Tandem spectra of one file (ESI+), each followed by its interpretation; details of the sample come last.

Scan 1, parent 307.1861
peaks = [(290.1234, 40), (272.1128, 72), (262.1284, 42, "C11H20NO6+ (C2H7N lost)"), (244.1179, 63, "C11H18NO5+ (C2H9NO lost)"), (223.1441, 100, "C12H19N2O2+ (CH8O4 lost)"), (210.1127, 24, "C11H16NO3+ (C2H11NO3 lost)"), (164.1071, 25, "C10H14NO+"), (132.1022, 28, "C6H14NO2+"), (128.1072, 37, "C7H14NO+"), (126.0916, 32, "C7H12NO+"), (113.0347, 39, "C4H5N2O2+"), (86.0965, 44, "C5H12N+"), (84.0809, 42, "C5H10N+"), (70.0654, 57, "C4H8N+")]
ID: Likely formula C13H26N2O6 ([M+H]+, ion C13H27N2O6+). This scan alone may not settle the call. Eluted at 21 s.
Structure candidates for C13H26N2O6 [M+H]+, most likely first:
  CC(=O)NCCCCCNCC(=O)C(O)C(O)C(O)CO (in silico), p=18%
  none of these, p=82%

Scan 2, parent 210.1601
peaks = [(210.1603, 100, "C11H20N3O+ precursor"), (169.9900, 21), (164.1071, 32, "C10H14NO+ (CH6N2 lost)"), (164.0707, 11), (149.0599, 28), (128.1072, 67, "C7H14NO+ (C4H6N2 lost)"), (126.0552, 13), (121.0650, 23, "C8H9O+ (C3H11N3 lost)"), (114.0915, 17, "C6H12NO+ (C5H8N2 lost)"), (105.0336, 16, "C7H5O+"), (87.0441, 16), (86.0601, 11, "C4H8NO+"), (83.0605, 16, "C4H7N2+"), (72.0810, 30, "C4H10N+")]
ID: Ion formula probably C11H20N3O+. Eluted at 31 s.

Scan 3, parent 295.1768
peaks = [(295.1770, 100, "C14H23N4O3+ precursor"), (278.1506, 4, "C14H20N3O3+ (NH3 lost)"), (277.1661, 29, "C14H21N4O2+ (H2O lost)"), (261.1234, 10), (218.1176, 27, "C13H16NO2+ (CH7N3O lost)"), (206.1176, 8, "C12H16NO2+ (C2H7N3O lost)"), (197.0900, 8), (113.0711, 24, "C5H9N2O+"), (112.0871, 16, "C5H10N3+"), (107.0493, 15, "C7H7O+"), (86.0965, 5, "C5H12N+"), (84.0809, 9, "C5H10N+"), (72.0810, 11, "C4H10N+"), (70.0654, 57, "C4H8N+")]
ID: Ion formula probably C14H23N4O3+. This spectrum alone may not be enough to confirm it. Eluted at 47 s.

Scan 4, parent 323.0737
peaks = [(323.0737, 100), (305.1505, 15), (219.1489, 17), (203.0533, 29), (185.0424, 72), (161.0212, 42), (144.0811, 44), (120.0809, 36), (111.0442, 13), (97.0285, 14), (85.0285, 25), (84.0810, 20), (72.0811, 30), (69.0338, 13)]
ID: Neutral losses: C6H10O5 to 161.0212. Fragments with one fitting formula: 144.0811 C10H10N+, 120.0809 C8H10N+, 111.0442 C6H7O2+, 97.0285 C5H5O2+, 85.0285 C4H5O2+, 84.0810 C5H10N+, 72.0811 C4H10N+, 69.0338 C4H5O+. Formula: undetermined. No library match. Eluted at 88 s.

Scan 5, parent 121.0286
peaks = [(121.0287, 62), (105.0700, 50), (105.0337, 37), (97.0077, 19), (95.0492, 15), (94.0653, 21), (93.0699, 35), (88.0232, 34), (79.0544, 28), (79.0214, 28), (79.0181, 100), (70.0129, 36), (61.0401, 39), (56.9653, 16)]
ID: Ion formula probably C7H5O2+. This spectrum alone may not be enough to confirm it. Much of the strong signal is not assigned to this ion. Eluted at 91 s.

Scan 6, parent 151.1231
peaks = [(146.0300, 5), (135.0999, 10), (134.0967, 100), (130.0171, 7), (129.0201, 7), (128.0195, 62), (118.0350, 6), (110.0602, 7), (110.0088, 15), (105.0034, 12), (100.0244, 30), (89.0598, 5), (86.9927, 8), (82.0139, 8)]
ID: Ion formula probably C9H15N2+. This spectrum alone may not be enough to confirm it. Much of the strong signal is not assigned to this ion. Eluted at 96 s.

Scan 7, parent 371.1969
peaks = [(371.1968, 13, "C21H27N2O4+ precursor"), (296.1839, 22), (295.1805, 100, "C19H23N2O+ (C2H4O3 lost)"), (267.1573, 2), (266.1541, 6, "C18H20NO+"), (252.1382, 19, "C17H18NO+"), (239.1259, 2), (238.1227, 9, "C16H16NO+"), (130.0868, 2), (129.1024, 4), (116.0706, 2), (86.0965, 4, "C5H12N+"), (84.0810, 6, "C5H10N+"), (70.0654, 4, "C4H8N+")]
ID: Ion formula probably C21H27N2O4+. Eluted at 111 s.

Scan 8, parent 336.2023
peaks = [(336.2021, 19, "C15H30NO7+ precursor"), (319.1953, 22), (318.1913, 100, "C15H28NO6+ (H2O lost)"), (300.1806, 26, "C15H26NO5+ (2 H2O lost)"), (282.1702, 15, "C15H24NO4+ (3 H2O lost)"), (252.1593, 15, "C14H22NO3+ (CH8O4 lost)"), (219.1492, 20), (166.0534, 15), (158.0449, 18, "C6H8NO4+"), (120.0810, 44, "C8H10N+"), (112.0394, 12, "C5H6NO2+"), (86.0965, 20, "C5H12N+"), (84.0809, 35, "C5H10N+"), (72.0811, 36, "C4H10N+")]
ID: Likely formula C15H29NO7 ([M+H]+, ion C15H30NO7+). This scan alone may not settle the call. Eluted at 115 s.

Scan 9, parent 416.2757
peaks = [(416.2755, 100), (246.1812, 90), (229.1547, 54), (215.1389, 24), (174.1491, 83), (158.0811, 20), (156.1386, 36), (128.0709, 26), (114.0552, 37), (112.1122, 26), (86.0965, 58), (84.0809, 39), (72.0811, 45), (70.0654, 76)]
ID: Tentative formulas, best first: C20H38N3O6+ (100% of fragment height). Top candidate: [M+H]+ of C20H37N3O6. Under C20H38N3O6+: peaks explained: 246.1812 C11H24N3O3+, 229.1547 C11H21N2O3+, 215.1389 C10H19N2O3+, 174.1491 C9H20NO2+, 158.0811 C7H12NO3+, 156.1386 C9H18NO+, 128.0709 C6H10NO2+, 114.0552 C5H8NO2+, 112.1122 C7H14N+, 86.0965 C5H12N+, 84.0809 C5H10N+, 72.0811 C4H10N+, 70.0654 C4H8N+. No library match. Eluted at 123 s.

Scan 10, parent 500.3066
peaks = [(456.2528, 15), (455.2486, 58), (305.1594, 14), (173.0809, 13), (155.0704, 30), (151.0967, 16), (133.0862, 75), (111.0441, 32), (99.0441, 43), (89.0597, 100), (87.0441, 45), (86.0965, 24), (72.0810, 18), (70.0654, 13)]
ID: Neutral losses: C2H7N to 455.2486. Tentative formulas, best first: C22H46NO11+ (92% of fragment height). Under C22H46NO11+: fragments: 455.2486 C20H39O11+, 173.0809 C8H13O4+, 155.0704 C8H11O3+, 151.0967 C6H15O4+, 133.0862 C6H13O3+, 111.0441 C6H7O2+, 99.0441 C5H7O2+, 89.0597 C4H9O2+, 87.0441 C4H7O2+. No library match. Eluted at 149 s.

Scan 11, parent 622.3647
peaks = [(243.1228, 11, "C12H19O5+"), (199.0969, 23, "C10H15O4+"), (155.0704, 33, "C8H11O3+"), (137.0601, 16, "C8H9O2+"), (133.0862, 50, "C6H13O3+"), (113.0598, 14, "C6H9O2+"), (111.0442, 60, "C6H7O2+"), (99.0441, 14, "C5H7O2+"), (95.0492, 29, "C6H7O+"), (89.0597, 100, "C4H9O2+"), (87.0441, 32, "C4H7O2+"), (83.0493, 12, "C5H7O+"), (81.0336, 14, "C5H5O+"), (73.0287, 33, "C3H5O2+")]
ID: Ion formula probably C26H56NO15+. Another ion of the same compound would help confirm this. Eluted at 151 s.

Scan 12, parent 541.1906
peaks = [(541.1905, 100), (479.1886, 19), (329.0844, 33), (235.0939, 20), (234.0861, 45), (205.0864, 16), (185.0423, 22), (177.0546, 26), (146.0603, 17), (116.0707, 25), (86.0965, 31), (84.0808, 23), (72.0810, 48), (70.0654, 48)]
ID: Fragments with one fitting formula: 116.0707 C5H10NO2+, 86.0965 C5H12N+, 84.0808 C5H10N+, 72.0810 C4H10N+, 70.0654 C4H8N+. Formula: undetermined. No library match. Eluted at 153 s.

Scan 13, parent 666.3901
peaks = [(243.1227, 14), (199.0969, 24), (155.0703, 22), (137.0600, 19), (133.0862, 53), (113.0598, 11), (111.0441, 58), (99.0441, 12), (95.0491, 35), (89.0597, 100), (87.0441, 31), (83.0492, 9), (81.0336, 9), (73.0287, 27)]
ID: Fragments with one fitting formula: 155.0703 C8H11O3+, 133.0862 C6H13O3+, 113.0598 C6H9O2+, 111.0441 C6H7O2+, 99.0441 C5H7O2+, 95.0491 C6H7O+, 89.0597 C4H9O2+, 87.0441 C4H7O2+, 83.0492 C5H7O+, 81.0336 C5H5O+, 73.0287 C3H5O2+. Tentative formulas, best first: C28H60NO16+ (100% of fragment height). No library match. Eluted at 154 s.

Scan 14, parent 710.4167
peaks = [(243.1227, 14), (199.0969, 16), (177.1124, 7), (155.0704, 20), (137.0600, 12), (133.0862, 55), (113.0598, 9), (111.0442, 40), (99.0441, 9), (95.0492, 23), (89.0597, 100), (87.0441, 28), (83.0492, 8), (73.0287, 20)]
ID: Fragments with one fitting formula: 155.0704 C8H11O3+, 133.0862 C6H13O3+, 113.0598 C6H9O2+, 111.0442 C6H7O2+, 99.0441 C5H7O2+, 95.0492 C6H7O+, 89.0597 C4H9O2+, 87.0441 C4H7O2+, 83.0492 C5H7O+, 73.0287 C3H5O2+. Tentative formulas, best first: C30H64NO17+ (95% of fragment height). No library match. Eluted at 160 s.

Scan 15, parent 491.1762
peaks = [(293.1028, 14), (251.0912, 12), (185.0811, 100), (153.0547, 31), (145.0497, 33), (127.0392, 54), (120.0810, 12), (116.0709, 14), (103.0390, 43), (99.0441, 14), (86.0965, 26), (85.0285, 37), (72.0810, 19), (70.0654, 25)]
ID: Fragments with one fitting formula: 153.0547 C8H9O3+, 145.0497 C6H9O4+, 127.0392 C6H7O3+, 120.0810 C8H10N+, 116.0709 C5H10NO2+, 103.0390 C4H7O3+, 99.0441 C5H7O2+, 86.0965 C5H12N+, 85.0285 C4H5O2+, 72.0810 C4H10N+, 70.0654 C4H8N+. Formula: undetermined. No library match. Eluted at 165 s.

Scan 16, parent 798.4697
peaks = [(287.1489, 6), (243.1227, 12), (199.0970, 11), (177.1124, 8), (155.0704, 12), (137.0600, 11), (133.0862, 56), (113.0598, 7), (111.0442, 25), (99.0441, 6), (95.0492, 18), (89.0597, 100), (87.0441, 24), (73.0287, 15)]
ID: Fragments with one fitting formula: 155.0704 C8H11O3+, 133.0862 C6H13O3+, 113.0598 C6H9O2+, 111.0442 C6H7O2+, 99.0441 C5H7O2+, 95.0492 C6H7O+, 89.0597 C4H9O2+, 87.0441 C4H7O2+, 73.0287 C3H5O2+. Formula: undetermined. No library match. Eluted at 165 s.

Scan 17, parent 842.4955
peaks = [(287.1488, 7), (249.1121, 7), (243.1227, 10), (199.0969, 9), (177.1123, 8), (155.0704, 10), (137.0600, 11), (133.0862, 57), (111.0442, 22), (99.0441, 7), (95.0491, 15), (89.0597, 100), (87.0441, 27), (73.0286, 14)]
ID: Fragments with one fitting formula: 155.0704 C8H11O3+, 133.0862 C6H13O3+, 111.0442 C6H7O2+, 99.0441 C5H7O2+, 95.0491 C6H7O+, 89.0597 C4H9O2+, 87.0441 C4H7O2+, 73.0286 C3H5O2+. Formula: undetermined. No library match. Eluted at 169 s.

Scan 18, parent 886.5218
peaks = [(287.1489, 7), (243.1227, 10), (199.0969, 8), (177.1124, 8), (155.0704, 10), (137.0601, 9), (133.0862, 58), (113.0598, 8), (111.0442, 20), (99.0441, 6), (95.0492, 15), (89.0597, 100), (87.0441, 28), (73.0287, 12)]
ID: Fragments with one fitting formula: 155.0704 C8H11O3+, 137.0601 C8H9O2+, 133.0862 C6H13O3+, 113.0598 C6H9O2+, 111.0442 C6H7O2+, 99.0441 C5H7O2+, 95.0492 C6H7O+, 89.0597 C4H9O2+, 87.0441 C4H7O2+, 73.0287 C3H5O2+. Formula: undetermined. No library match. Eluted at 171 s.

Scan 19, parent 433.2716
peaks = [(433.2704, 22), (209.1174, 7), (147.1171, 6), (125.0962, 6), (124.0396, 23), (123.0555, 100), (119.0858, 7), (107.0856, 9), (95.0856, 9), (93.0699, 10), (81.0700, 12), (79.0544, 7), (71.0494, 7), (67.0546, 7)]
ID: Fragments with one fitting formula: 147.1171 C11H15+, 125.0962 C8H13O+, 124.0396 C6H6NO2+, 123.0555 C6H7N2O+, 119.0858 C9H11+, 107.0856 C8H11+, 95.0856 C7H11+, 93.0699 C7H9+, 81.0700 C6H9+, 79.0544 C6H7+, 71.0494 C4H7O+, 67.0546 C5H7+. Tentative formulas, best first: C24H37N2O5+ (100% of fragment height). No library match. Eluted at 202 s.

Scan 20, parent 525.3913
peaks = [(472.3416, 21, "C29H46NO4+ (2 H2O + NH3 lost)"), (455.3343, 23), (454.3315, 100, "C29H44NO3+ (H9NO3 lost)"), (379.2996, 31, "C27H39O+"), (253.1957, 25, "C19H25+"), (241.1954, 23, "C18H25+"), (227.1801, 18, "C17H23+"), (159.1170, 26, "C12H15+"), (145.1016, 22, "C11H13+"), (123.1169, 18, "C9H15+"), (109.1013, 26, "C8H13+"), (107.0857, 20, "C8H11+"), (95.0856, 29, "C7H11+"), (81.0701, 20, "C6H9+")]
ID: Ion formula probably C29H53N2O6+. Another ion of the same compound would help confirm this. Eluted at 274 s.

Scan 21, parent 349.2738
peaks = [(349.2738, 100, "C22H37O3+ precursor"), (310.6769, 5), (293.2113, 12, "C18H29O3+ (C4H8 lost)"), (248.8401, 6), (179.1431, 42, "C12H19O+"), (151.0965, 23), (123.0806, 22, "C8H11O+"), (107.0857, 6, "C8H11+"), (97.9701, 5), (97.0650, 7, "C6H9O+"), (90.9766, 23), (89.0597, 22), (81.0955, 5), (71.0858, 7, "C5H11+")]
ID: Tentatively 12,15-Epoxy-13,14-dimethyleicosa-10,12,14-trienoic acid, CCCCCc1oc(C=CCCCCCCCCC(=O)O)c(C)c1C or a related isomer (C22H36O3, [M+H]+). This scan alone may not settle the call. Eluted at 405 s.
Structure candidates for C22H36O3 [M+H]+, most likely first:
  12,15-Epoxy-13,14-dimethyleicosa-10,12,14-trienoic acid, CCCCCc1oc(C=CCCCCCCCCC(=O)O)c(C)c1C, p=64%
  none of these, p=36%
